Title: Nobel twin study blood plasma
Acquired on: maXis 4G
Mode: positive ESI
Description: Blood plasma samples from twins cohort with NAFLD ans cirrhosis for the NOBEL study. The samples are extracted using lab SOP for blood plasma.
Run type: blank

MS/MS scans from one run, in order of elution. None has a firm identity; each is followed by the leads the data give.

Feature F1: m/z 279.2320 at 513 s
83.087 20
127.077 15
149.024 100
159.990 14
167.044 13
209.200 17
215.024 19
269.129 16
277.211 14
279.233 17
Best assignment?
Ion formula probably C18H31O2+. Some main peaks are unassigned, so the spectrum may be mixed.

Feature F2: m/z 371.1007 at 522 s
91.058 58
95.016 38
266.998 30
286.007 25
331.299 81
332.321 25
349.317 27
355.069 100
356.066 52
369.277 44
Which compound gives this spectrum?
Ion formula probably C27H16P+. Possibly formed in the source. Some main peaks are unassigned, so the spectrum may be mixed.

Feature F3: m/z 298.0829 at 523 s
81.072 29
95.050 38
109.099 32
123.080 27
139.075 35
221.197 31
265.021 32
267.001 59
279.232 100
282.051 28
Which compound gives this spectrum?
Unassigned.

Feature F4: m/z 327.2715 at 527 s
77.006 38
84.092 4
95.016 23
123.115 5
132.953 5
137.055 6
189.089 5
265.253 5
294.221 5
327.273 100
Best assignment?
Unknown.

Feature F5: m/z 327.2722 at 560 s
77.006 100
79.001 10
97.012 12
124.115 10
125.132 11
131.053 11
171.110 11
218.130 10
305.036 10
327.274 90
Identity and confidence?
Low-mass fragments fit 125.132 C9H17+.

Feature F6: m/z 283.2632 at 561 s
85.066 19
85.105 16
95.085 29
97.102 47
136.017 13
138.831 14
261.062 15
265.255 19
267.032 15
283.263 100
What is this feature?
Ion formula C18H35O2+; adduct and structure open.

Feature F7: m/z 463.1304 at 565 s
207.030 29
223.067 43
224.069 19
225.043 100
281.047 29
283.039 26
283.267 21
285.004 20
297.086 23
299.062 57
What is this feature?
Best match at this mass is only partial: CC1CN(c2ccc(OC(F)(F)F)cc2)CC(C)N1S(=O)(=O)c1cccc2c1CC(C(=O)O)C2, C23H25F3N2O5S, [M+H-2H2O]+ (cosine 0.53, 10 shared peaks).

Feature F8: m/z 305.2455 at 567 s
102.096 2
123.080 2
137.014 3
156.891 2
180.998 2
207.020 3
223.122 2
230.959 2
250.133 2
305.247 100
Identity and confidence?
Ion formula probably C18H34NaO2+. This ion alone may not settle the call.

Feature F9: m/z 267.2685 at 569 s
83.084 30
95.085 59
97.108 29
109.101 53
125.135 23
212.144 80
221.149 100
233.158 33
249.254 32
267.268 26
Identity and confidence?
Ion formula probably C18H35O+. Some main peaks are unassigned, so the spectrum may be mixed.

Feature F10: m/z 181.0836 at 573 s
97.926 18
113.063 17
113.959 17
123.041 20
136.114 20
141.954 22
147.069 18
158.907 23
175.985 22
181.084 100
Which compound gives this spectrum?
Ion formula probably C8H14NaO3+. This spectrum alone may not be enough to confirm it. Some main peaks are unassigned, so the spectrum may be mixed.

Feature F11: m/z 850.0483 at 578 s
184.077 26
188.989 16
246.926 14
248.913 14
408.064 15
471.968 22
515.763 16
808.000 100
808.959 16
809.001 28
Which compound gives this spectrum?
Neutral losses: C3H6 to 808.000.

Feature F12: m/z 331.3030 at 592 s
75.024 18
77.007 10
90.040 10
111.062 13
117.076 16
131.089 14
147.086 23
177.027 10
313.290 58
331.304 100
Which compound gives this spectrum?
Unknown.

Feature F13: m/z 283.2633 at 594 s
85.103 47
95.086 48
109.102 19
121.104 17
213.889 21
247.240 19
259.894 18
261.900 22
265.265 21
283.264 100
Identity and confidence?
Ion formula probably C18H35O2+. Some main peaks are unassigned, so the spectrum may be mixed.

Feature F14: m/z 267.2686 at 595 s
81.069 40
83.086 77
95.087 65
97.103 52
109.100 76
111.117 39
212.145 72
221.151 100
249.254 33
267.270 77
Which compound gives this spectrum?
Low-mass fragments fit 111.117 C8H15+, 109.100 C8H13+, 83.086 C6H11+, 81.069 C6H9+.

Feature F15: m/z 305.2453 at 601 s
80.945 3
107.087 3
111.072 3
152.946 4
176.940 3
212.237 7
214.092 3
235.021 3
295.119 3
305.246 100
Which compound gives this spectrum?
Ion formula probably C18H34NaO2+. This ion alone may not settle the call.

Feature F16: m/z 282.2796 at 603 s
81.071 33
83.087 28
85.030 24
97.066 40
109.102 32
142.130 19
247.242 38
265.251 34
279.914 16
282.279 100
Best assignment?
Ion formula C18H36NO+; adduct and structure open.

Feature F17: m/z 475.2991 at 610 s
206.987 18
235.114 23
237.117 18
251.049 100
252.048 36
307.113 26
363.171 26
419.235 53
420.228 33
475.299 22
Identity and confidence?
Ion formula probably C28H44O4P+. This scan alone may not settle the call. Some main peaks are unassigned, so the spectrum may be mixed.

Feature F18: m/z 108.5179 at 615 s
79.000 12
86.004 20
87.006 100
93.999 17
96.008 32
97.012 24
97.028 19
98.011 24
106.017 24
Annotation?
Not annotated.

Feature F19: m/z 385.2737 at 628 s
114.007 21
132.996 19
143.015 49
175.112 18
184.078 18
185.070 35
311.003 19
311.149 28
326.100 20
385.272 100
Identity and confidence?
Ion formula probably C25H37O3+. Some main peaks are unassigned, so the spectrum may be mixed.

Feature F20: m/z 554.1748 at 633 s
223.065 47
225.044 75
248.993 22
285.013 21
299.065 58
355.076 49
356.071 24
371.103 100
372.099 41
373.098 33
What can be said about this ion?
Likely siloxane background ion. This scan alone may not settle the call. Estimated probability 0.93.

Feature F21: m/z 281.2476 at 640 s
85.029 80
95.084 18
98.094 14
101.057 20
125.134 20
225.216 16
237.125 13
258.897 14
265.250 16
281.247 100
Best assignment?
Ion formula probably C18H33O2+.

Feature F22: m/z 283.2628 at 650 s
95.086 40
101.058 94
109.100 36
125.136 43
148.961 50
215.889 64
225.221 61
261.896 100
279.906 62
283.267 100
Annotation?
Low-mass fragments fit 95.086 C7H11+.

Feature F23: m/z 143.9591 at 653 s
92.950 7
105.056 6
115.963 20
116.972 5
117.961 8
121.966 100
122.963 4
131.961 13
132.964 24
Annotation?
Likely inorganic or metal-containing ion. Estimated probability 0.80.

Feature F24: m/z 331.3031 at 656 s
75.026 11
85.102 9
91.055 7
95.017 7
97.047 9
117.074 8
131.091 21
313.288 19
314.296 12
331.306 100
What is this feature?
Low-mass fragments fit 85.102 C6H13+.

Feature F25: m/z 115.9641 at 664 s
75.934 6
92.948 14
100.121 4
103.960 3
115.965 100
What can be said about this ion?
Likely inorganic or metal-containing ion. Estimated probability 0.65.

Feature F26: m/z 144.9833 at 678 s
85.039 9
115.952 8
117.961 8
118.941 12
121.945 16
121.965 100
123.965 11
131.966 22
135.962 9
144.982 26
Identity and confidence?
Likely chromium adduct ion: CrC2H7NO3+. This scan alone may not settle the call. Estimated probability 0.84.

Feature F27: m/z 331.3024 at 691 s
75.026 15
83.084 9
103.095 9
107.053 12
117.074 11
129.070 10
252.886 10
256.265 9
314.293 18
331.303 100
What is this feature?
Low-mass fragments fit 129.070 C10H9+.

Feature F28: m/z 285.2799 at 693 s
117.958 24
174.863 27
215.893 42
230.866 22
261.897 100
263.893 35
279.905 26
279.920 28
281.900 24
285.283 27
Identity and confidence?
Ion formula probably C18H37O2+. This scan alone may not settle the call. Some main peaks are unassigned, so the spectrum may be mixed.

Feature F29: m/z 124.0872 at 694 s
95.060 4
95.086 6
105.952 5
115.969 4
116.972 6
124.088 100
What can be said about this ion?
Ion formula probably C6H10N3+. This scan alone may not settle the call.

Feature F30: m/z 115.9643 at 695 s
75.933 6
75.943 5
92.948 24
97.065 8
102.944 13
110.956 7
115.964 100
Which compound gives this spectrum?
Likely inorganic or metal-containing ion. This scan alone may not settle the call. Estimated probability 0.76.
